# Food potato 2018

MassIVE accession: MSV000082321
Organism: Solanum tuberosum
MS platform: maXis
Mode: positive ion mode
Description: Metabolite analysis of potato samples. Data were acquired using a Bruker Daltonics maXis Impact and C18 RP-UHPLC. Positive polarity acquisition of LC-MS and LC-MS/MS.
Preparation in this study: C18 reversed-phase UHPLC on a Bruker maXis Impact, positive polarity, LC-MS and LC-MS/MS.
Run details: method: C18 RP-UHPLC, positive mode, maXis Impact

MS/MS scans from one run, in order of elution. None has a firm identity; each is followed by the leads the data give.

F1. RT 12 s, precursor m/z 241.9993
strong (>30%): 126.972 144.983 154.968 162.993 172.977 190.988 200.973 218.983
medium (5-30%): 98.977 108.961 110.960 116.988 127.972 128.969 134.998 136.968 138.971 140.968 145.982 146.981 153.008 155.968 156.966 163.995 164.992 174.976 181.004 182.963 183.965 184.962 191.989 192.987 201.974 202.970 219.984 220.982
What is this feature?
Likely inorganic or metal-containing ion. (p = 0.80)

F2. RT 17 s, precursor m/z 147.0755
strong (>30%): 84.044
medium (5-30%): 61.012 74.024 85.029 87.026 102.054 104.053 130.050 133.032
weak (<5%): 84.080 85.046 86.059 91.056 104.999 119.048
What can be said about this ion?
Likely Glutamine, NC(=O)CCC(N)C(=O)O (C5H10N2O3, [M+H]+). (p = 0.71).
Peak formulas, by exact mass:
m/z 130.050 C5H8NO3+ loss of NH3
m/z 102.054 C4H8NO2+ loss of CH3NO
m/z 86.059 C4H8NO+ loss of CH3NO2
m/z 85.029 C4H5O2+ loss of CH6N2O
m/z 84.044 C4H6NO+ loss of CH5NO2
m/z 74.024 C2H4NO2+ loss of C3H7NO
Ranked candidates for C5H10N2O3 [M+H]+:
Glutamine, NC(=O)CCC(N)C(=O)O: 0.71
something else: 0.29

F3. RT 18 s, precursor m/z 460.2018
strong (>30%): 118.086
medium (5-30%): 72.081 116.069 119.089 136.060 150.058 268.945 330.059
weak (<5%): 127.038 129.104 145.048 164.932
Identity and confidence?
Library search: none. No formula scored well. Fragments with one fitting formula: 118.086 C5H12NO2+, 116.069 C5H10NO2+, 72.081 C4H10N+.

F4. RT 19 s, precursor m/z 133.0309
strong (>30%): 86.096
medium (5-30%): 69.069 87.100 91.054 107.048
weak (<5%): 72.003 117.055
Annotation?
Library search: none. No formula scored well. Fragments with one fitting formula: 69.069 C5H9+.

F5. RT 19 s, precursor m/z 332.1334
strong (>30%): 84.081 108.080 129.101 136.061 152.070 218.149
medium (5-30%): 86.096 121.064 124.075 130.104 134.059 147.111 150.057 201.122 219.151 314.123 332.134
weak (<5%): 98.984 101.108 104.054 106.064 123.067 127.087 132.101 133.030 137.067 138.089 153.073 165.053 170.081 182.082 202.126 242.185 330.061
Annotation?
The ion is C14H22NO8+. (p = 0.96).
Peak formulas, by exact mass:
m/z 332.134 C14H22NO8+ precursor
m/z 314.123 C14H20NO7+ loss of H2O
m/z 170.081 C8H12NO3+
m/z 152.070 C8H10NO2+
m/z 134.059 C8H8NO+
m/z 124.075 C7H10NO+
m/z 121.064 C8H9O+
m/z 108.080 C7H10N+
m/z 86.096 C5H12N+
m/z 84.081 C5H10N+

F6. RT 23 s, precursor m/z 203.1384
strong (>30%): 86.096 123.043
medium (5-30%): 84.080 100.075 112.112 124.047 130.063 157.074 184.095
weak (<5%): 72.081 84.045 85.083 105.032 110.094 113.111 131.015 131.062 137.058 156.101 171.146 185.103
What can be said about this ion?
Ion formula probably C9H19N2O3+. Much of the strong signal is not assigned to this ion.

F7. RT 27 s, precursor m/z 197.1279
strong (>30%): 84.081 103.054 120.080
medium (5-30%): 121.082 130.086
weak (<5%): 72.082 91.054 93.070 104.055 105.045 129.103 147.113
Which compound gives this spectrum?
[M+NH4]+ of C10H13NO2; a weak lead is Methyl l-phenylalaninate, COC(=O)C(N)Cc1ccccc1 or something close to it. (p = 0.54).
Peak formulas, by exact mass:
m/z 147.113 C6H15N2O2+ loss of C4H2
m/z 130.086 C6H12NO2+ loss of C4H5N
m/z 103.054 C8H7+ loss of C2H10N2O2
m/z 93.070 C7H9+
m/z 91.054 C7H7+
m/z 84.081 C5H10N+
Ranked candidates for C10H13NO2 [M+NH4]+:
Methyl l-phenylalaninate, COC(=O)C(N)Cc1ccccc1: 0.43
N-(2-hydroxy-2-phenylethyl)acetamide, CC(=O)NCC(O)c1ccccc1: 0.04
something else: 0.53

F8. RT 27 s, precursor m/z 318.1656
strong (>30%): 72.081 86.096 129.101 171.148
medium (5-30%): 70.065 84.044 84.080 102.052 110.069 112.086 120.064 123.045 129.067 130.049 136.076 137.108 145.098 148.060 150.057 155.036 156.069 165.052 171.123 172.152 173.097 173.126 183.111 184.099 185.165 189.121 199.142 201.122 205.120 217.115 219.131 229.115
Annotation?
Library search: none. No formula scored well. Fragments with one fitting formula: 137.108 C8H13N2+, 120.064 C4H10NO3+, 86.096 C5H12N+, 84.080 C5H10N+, 84.044 C4H6NO+, 72.081 C4H10N+, 70.065 C4H8N+.

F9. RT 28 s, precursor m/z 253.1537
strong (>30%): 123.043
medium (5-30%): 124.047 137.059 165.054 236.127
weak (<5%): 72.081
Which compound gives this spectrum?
Likely N-(4-aminobutyl)-3-(3,4-dihydroxyphenyl)propanimidic acid, NCCCCNC(=O)CCc1ccc(O)c(O)c1 (C13H20N2O3, [M+H]+). Class: Phenols. (p = 0.73).
Peak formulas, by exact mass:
m/z 236.127 C13H18NO3+ loss of NH3
m/z 165.054 C9H9O3+ (*C(=O)CCc1ccc(O)c(O)c1)
m/z 137.059 C8H9O2+ (*CCc1ccc(O)c(O)c1)
m/z 123.043 C7H7O2+ (*Cc1ccc(O)c(O)c1)
m/z 72.081 C4H10N+ (*CCCCN)
Ranked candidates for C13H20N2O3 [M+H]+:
N-(4-aminobutyl)-3-(3,4-dihydroxyphenyl)propanimidic acid, NCCCCNC(=O)CCc1ccc(O)c(O)c1: 0.73
something else: 0.27

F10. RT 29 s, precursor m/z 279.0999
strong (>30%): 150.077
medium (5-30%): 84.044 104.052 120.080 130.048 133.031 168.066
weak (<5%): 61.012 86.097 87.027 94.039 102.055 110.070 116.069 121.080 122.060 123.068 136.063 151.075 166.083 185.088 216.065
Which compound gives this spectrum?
[M+H]+ of C10H18N2O5S; best candidate, uncertain: gamma-Glutamylmethionine, CSCCC(NC(=O)CCC(N)C(=O)O)C(=O)O. Class: Carboxylic acids and derivatives. (p = 0.67).
Peak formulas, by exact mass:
m/z 168.066 C8H10NO3+
m/z 133.031 C5H9O2S+
m/z 130.048 C5H8NO3+
m/z 104.052 C4H10NS+
m/z 84.044 C4H6NO+
Ranked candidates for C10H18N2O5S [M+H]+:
gamma-Glutamylmethionine, CSCCC(NC(=O)CCC(N)C(=O)O)C(=O)O: 0.67
something else: 0.33

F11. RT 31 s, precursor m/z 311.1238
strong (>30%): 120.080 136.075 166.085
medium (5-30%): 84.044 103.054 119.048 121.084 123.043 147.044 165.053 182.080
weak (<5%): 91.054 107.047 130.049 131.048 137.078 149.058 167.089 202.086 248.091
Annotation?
Likely Glutamyltyrosine, NC(CCC(=O)NC(Cc1ccc(O)cc1)C(=O)O)C(=O)O (C14H18N2O6, [M+H]+). Class: Carboxylic acids and derivatives. (p = 0.74).
Peak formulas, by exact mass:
m/z 248.091 C13H14NO4+ loss of CH5NO2
m/z 202.086 C12H12NO2+
m/z 182.080 C9H12NO3+ (*NC(Cc1ccc(O)cc1)C(=O)O)
m/z 166.085 C9H12NO2+
m/z 165.053 C9H9O3+ (*C(Cc1ccc(O)cc1)C(=O)O)
m/z 147.044 C9H7O2+
m/z 131.048 C9H7O+
m/z 130.049 C5H8NO3+ (*C(=O)CCC(N)C(=O)O)
m/z 123.043 C7H7O2+
m/z 119.048 C8H7O+
m/z 103.054 C8H7+
m/z 84.044 C4H6NO+
Ranked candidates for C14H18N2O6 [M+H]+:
Glutamyltyrosine, NC(CCC(=O)NC(Cc1ccc(O)cc1)C(=O)O)C(=O)O: 0.74
tyrosylglutamic acid, NC(Cc1ccc(O)cc1)C(=O)NC(CCC(=O)O)C(=O)O: 0.03
something else: 0.23

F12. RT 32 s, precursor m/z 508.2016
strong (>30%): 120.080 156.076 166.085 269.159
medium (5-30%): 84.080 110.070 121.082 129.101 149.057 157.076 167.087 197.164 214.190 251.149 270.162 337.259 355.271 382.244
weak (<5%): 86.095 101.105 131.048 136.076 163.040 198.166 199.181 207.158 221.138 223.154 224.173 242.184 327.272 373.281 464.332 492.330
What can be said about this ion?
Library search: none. No formula scored well. Fragments with one fitting formula: 84.080 C5H10N+.

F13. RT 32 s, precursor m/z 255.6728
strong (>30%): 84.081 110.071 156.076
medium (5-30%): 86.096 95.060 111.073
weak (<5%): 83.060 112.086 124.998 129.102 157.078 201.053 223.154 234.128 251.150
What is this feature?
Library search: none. No formula scored well.

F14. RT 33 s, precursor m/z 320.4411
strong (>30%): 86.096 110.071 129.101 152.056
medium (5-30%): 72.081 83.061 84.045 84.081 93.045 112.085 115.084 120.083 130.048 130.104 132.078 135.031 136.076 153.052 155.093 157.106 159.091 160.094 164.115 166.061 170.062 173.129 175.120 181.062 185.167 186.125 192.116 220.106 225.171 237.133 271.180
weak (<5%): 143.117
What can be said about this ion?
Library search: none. No formula scored well. Fragments with one fitting formula: 115.084 C5H11N2O+, 86.096 C5H12N+, 84.081 C5H10N+, 84.045 C4H6NO+, 83.061 C4H7N2+, 72.081 C4H10N+.

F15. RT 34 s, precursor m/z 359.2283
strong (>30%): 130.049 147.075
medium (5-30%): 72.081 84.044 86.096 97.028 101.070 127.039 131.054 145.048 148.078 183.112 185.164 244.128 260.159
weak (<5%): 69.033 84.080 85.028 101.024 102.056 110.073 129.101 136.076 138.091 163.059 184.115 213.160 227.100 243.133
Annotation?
[M+H]+ of C16H30N4O5; a weak lead is Val-Ile-Gln, CCC(C)C(NC(=O)C(N)C(C)C)C(=O)NC(CCC(N)=O)C(=O)O or something close to it. Class: Polypeptides. (p = 0.50).
Peak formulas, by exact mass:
m/z 260.159 C11H22N3O4+ loss of C5H9NO
m/z 244.128 C10H18N3O4+
m/z 185.164 C10H21N2O+
m/z 183.112 C9H15N2O2+
m/z 147.075 C5H11N2O3+
m/z 145.048 C6H9O4+
m/z 130.049 C5H8NO3+
m/z 127.039 C6H7O3+
m/z 101.070 C4H9N2O+
m/z 97.028 C5H5O2+
m/z 86.096 C5H12N+
m/z 85.028 C4H5O2+
m/z 84.044 C4H6NO+
m/z 72.081 C4H10N+
Ranked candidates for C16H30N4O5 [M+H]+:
Val-Leu-Gln, CC(C)CC(NC(=O)C(N)C(C)C)C(=O)NC(CCC(N)=O)C(=O)O: 0.30
Val-Ile-Gln, CCC(C)C(NC(=O)C(N)C(C)C)C(=O)NC(CCC(N)=O)C(=O)O: 0.11
something else: 0.59

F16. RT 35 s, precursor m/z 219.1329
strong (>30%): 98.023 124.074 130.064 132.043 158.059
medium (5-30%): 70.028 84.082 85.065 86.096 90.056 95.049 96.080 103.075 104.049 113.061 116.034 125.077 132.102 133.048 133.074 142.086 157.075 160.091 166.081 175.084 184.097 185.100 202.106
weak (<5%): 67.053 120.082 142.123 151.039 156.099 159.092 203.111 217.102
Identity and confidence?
Ion formula probably C9H19N2O4+. (p = 0.67).
Peak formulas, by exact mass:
m/z 202.106 C9H16NO4+ loss of NH3
m/z 184.097 C9H14NO3+ loss of H2O + NH3
m/z 156.099 C8H14NO2+ loss of CH5NO2
m/z 142.123 C8H16NO+ loss of CH3NO3
m/z 142.086 C7H12NO2+ loss of C2H7NO2
m/z 133.074 C8H9N2+ loss of CH10O4
m/z 132.102 C6H14NO2+ loss of C3H5NO2
m/z 130.064 C9H8N+ loss of H11NO4
m/z 124.074 C7H10NO+ loss of C2H9NO3
m/z 116.034 C4H6NO3+
m/z 104.049 C7H6N+
m/z 103.075 C5H11O2+
m/z 98.023 C4H4NO2+
m/z 96.080 C6H10N+
m/z 95.049 C6H7O+
m/z 90.056 C3H8NO2+
m/z 86.096 C5H12N+
m/z 85.065 C5H9O+
m/z 70.028 C3H4NO+
m/z 67.053 C5H7+
Ranked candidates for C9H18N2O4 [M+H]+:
Pantothenamide, CC(C)(CO)C(O)C(=O)NCCC(N)=O: 0.18
CC(C)(CN)C(O)C(=O)NCCC(=O)O: 0.06
something else: 0.76
